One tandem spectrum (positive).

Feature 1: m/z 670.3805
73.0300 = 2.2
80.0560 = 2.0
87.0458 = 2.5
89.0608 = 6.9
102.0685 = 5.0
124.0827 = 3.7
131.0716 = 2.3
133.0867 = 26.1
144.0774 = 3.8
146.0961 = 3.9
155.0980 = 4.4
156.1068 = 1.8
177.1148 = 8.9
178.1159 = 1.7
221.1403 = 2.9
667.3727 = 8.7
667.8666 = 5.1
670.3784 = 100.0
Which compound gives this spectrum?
Small ions: 89.0608 C4H9O2+. Commonly read as 89.0608 (polyethylene glycol unit), though other structures fit. Formula: undetermined. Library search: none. It comes off at 245 s.

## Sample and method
Species: Homo sapiens
Acquired on: impact
Material: intestinal biopsy
Clinical group: inflammatory bowel disease
Tags: IBD, Biopsy, GNPS, metabolomics
MassIVE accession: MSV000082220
